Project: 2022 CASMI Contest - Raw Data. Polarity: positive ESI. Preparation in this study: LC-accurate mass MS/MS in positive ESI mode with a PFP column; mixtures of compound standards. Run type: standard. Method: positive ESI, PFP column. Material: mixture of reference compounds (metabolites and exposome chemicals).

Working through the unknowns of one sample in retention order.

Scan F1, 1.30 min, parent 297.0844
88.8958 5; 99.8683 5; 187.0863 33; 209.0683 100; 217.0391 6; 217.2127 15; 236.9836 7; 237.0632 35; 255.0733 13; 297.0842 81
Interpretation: [M+Na]+ of C14H14N2O4; best candidate, uncertain: CC(=O)NC(Cc1c[nH]c2ccccc(=O)c12)C(=O)O. Confidence 0.52.
Assigned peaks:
  m/z 187.0863 C11H11N2O+
  m/z 209.0683 C11H10N2NaO+ loss of C3H4O3
  m/z 237.0632 C12H10N2NaO2+ loss of C2H4O2
  m/z 255.0733 C12H12N2NaO3+ loss of C2H2O
  m/z 297.0842 precursor
Candidates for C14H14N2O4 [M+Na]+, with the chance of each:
  CC(=O)NC(Cc1c[nH]c2ccccc(=O)c12)C(=O)O, p=52%
  something else, p=48%

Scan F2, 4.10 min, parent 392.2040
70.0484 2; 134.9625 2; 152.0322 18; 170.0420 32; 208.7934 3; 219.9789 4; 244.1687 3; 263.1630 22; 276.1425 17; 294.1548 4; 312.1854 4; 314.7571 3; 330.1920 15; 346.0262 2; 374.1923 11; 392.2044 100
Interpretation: C19H31NNaO6+; most likely C19H31NO6 as [M+Na]+. No structure assigned. Class: Carboxylic acids and derivatives. Confidence 0.90.
Assigned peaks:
  m/z 152.0322 C5H7NNaO3+
  m/z 170.0420 C5H9NNaO4+
  m/z 244.1687 C16H22NO+
  m/z 276.1425 C10H23NNaO6+
  m/z 392.2044 precursor

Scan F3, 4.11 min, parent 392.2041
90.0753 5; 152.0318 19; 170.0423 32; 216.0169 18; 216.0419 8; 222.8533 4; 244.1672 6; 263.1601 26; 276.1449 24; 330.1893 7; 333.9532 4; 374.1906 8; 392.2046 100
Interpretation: C19H31NNaO6+; most likely C19H31NO6 as [M+Na]+. No structure assigned. A better scan would help confirm this. Confidence 0.83.
Assigned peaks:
  m/z 152.0318 C5H7NNaO3+
  m/z 170.0423 C5H9NNaO4+
  m/z 244.1672 C14H23NNaO+
  m/z 276.1449 C12H22NO6+
  m/z 392.2046 precursor

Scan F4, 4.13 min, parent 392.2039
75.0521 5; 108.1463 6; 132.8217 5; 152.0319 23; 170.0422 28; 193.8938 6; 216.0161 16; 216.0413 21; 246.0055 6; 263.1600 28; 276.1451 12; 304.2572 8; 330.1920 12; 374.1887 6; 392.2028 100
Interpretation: The ion is C19H31NNaO6+. A better scan would help confirm this.

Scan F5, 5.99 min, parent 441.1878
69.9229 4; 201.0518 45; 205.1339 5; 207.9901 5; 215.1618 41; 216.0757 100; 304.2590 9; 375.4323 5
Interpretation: [M+Na]+ of C23H30O7; best candidate, uncertain: C=CCc1cc(OC)c(OC(C)C(O)c2cc(OC)c(OC)c(OC)c2)c(OC)c1. Confidence 0.57.
Assigned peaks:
  m/z 201.0518 C10H10NaO3+
  m/z 216.0757 C11H13NaO3+•
Candidates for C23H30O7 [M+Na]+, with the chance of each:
  C=CCc1cc(OC)c(OC(C)C(O)c2cc(OC)c(OC)c(OC)c2)c(OC)c1, p=57%
  CC=Cc1cc(OC)c(OC(C)C(O)c2cc(OC)c(OC)c(OC)c2)c(OC)c1, p=10%
  something else, p=33%

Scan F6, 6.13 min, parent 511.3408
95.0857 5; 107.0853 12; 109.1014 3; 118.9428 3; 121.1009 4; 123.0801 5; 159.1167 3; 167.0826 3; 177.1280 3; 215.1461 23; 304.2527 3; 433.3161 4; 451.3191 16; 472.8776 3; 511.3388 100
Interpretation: Best ion formula, uncertain: C32H47O5+. Confidence 0.80.
Assigned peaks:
  m/z 95.0857 C7H11+
  m/z 107.0853 C8H11+
  m/z 109.1014 C8H13+
  m/z 121.1009 C9H13+
  m/z 123.0801 C8H11O+
  m/z 159.1167 C12H15+
  m/z 177.1280 C12H17O+
  m/z 451.3191 C30H43O3+ loss of C2H4O2
  m/z 511.3388 precursor
